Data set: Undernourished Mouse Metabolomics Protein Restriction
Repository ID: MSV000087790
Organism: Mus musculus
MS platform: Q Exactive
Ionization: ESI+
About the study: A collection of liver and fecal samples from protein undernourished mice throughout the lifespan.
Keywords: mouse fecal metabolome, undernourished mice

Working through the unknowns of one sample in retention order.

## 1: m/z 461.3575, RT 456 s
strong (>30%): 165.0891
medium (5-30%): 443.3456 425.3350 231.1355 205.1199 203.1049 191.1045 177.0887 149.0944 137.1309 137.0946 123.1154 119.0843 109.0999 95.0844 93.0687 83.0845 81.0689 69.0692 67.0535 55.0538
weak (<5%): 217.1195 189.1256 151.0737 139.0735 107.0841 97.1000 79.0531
Neutral losses: 2 H2O to 425.3350. By mass alone: 69.0692 C5H9+, 67.0535 C5H7+, 55.0538 C4H7+.

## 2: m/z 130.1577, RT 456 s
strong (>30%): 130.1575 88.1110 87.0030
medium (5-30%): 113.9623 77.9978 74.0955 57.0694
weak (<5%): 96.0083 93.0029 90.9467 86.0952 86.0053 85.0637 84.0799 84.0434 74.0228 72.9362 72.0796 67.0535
Neutral losses: C3H6 to 88.1110, C4H8 to 74.0955. By mass alone: 57.0694 C4H9+.

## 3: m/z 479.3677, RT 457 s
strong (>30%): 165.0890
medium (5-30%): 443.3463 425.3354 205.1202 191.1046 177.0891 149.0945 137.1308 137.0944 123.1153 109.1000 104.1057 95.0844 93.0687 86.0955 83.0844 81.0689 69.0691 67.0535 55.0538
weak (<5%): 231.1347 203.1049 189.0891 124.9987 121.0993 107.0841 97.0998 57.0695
Neutral losses: 2 H2O to 443.3463, 3 H2O to 425.3354. By mass alone: 69.0691 C5H9+, 67.0535 C5H7+, 55.0538 C4H7+.

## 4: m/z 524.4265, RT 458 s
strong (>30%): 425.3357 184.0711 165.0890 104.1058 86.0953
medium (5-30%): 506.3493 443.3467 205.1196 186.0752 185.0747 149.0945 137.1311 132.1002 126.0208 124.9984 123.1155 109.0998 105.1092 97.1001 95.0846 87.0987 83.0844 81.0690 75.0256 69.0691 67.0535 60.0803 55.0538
By mass alone: 69.0691 C5H9+, 67.0535 C5H7+, 60.0803 C3H10N+, 55.0538 C4H7+.

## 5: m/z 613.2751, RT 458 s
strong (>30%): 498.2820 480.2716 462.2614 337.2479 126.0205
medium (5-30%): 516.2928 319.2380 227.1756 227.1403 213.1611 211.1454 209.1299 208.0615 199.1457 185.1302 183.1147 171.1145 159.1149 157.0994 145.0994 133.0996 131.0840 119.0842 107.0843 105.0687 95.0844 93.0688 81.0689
Not annotated.

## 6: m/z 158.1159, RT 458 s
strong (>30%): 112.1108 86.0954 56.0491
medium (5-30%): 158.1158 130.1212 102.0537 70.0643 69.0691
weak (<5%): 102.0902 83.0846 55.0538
Neutral losses: CH2O2 to 112.1108, C4H8 to 102.0537. By mass alone: 70.0643 C4H8N+, 69.0691 C5H9+, 56.0491 C3H6N+.

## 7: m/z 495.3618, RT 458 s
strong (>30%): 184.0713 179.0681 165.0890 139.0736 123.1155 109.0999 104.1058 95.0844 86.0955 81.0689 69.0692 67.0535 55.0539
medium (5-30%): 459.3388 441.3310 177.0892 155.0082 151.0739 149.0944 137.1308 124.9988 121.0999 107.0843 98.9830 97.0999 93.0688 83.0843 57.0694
Neutral losses: 2 H2O to 459.3388, 3 H2O to 441.3310. By mass alone: 69.0692 C5H9+, 67.0535 C5H7+, 57.0694 C4H9+, 55.0539 C4H7+.

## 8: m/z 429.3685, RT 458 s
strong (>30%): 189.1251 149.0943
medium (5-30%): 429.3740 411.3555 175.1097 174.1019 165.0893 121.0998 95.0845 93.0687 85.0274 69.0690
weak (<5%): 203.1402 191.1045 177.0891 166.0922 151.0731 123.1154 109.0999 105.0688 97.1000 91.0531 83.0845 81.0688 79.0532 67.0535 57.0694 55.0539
By mass alone: 174.1019 C10H12N3+, 69.0690 C5H9+.

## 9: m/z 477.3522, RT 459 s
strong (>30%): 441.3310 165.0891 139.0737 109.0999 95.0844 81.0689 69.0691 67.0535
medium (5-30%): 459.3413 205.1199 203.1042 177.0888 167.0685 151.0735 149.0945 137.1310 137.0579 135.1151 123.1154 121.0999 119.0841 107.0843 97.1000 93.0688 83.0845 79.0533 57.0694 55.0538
Neutral losses: H2O to 459.3413, 2 H2O to 441.3310. By mass alone: 79.0533 C6H7+, 69.0691 C5H9+, 67.0535 C5H7+, 57.0694 C4H9+, 55.0538 C4H7+.

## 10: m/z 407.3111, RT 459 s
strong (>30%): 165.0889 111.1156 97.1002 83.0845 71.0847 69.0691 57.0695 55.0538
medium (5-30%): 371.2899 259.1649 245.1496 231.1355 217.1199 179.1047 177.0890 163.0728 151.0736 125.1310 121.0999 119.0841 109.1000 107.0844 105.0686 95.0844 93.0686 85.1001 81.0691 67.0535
Neutral losses: 2 H2O to 371.2899. By mass alone: 81.0691 C6H9+, 71.0847 C5H11+, 69.0691 C5H9+, 67.0535 C5H7+, 57.0695 C4H9+, 55.0538 C4H7+.

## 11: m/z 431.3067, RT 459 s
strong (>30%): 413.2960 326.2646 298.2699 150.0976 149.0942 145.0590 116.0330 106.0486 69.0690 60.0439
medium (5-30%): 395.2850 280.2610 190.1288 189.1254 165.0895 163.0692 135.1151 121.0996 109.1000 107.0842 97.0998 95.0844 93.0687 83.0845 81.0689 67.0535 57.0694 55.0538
Neutral losses: H2O to 413.2960, 2 H2O to 395.2850. By mass alone: 69.0690 C5H9+, 67.0535 C5H7+, 60.0439 C2H6NO+, 57.0694 C4H9+, 55.0538 C4H7+.

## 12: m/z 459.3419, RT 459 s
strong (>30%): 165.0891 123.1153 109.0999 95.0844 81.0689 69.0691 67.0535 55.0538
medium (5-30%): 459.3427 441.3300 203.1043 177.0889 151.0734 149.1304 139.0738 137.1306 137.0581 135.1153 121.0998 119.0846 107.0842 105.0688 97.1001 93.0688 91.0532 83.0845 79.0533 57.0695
Ion formula probably C27H48NaO4+. Another ion of the same compound would help confirm this.
Peak formulas, by exact mass: 459.3427: precursor | 203.1043: C11H16NaO2+ | 177.0889: C9H14NaO2+ | 165.0891: C8H14NaO2+ | 151.0734: C7H12NaO2+ | 137.0581: C6H10NaO2+ | 119.0846: C9H11+ | 105.0688: C8H9+ | 97.1001: C7H13+ | 93.0688: C7H9+ | 91.0532: C7H7+ | 83.0845: C6H11+ | 81.0689: C6H9+ | 79.0533: C6H7+ | 69.0691: C5H9+ | 67.0535: C5H7+ | 57.0695: C4H9+ | 55.0538: C4H7+

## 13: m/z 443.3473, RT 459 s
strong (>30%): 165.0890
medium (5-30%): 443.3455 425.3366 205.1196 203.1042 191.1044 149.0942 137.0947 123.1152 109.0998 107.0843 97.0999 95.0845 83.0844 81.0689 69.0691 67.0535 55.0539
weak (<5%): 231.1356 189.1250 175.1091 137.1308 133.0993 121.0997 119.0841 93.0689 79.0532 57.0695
By mass alone: 69.0691 C5H9+, 67.0535 C5H7+, 55.0539 C4H7+.

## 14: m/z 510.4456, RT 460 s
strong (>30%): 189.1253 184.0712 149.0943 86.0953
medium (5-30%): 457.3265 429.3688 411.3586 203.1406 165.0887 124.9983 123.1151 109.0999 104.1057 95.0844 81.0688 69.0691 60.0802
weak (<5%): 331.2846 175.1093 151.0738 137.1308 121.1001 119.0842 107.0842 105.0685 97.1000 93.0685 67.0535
By mass alone: 69.0691 C5H9+, 60.0802 C3H10N+.

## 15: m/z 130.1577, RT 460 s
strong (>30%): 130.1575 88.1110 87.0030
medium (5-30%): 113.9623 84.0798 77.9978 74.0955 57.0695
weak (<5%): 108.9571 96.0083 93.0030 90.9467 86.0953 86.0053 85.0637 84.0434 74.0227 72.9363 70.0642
Neutral losses: C3H6 to 88.1110. By mass alone: 57.0695 C4H9+.

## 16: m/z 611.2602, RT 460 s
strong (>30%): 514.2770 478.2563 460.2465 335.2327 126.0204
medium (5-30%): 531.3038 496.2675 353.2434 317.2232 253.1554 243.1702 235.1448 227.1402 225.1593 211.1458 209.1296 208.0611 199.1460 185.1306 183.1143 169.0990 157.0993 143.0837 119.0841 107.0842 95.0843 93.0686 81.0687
Neutral losses: SO3 to 531.3038.

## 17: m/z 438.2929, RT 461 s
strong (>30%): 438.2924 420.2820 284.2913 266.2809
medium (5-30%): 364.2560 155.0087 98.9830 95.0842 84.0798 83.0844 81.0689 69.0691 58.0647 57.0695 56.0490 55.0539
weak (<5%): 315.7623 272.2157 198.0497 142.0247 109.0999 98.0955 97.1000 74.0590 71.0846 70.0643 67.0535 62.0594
Neutral losses: H2O to 420.2820. By mass alone: 69.0691 C5H9+, 58.0647 C3H8N+, 57.0695 C4H9+, 56.0490 C3H6N+, 55.0539 C4H7+.

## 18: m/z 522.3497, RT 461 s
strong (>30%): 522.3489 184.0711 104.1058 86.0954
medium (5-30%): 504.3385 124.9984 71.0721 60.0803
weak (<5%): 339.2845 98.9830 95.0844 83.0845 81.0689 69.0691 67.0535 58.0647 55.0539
Ion formula probably C26H51NO7P+. The selected precursor is its M+2 isotope peak.

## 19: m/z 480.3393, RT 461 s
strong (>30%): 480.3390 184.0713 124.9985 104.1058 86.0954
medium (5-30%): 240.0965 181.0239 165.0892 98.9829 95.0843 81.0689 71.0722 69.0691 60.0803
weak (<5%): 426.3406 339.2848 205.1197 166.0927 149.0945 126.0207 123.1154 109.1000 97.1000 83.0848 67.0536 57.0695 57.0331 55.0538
By mass alone: 69.0691 C5H9+, 60.0803 C3H10N+.
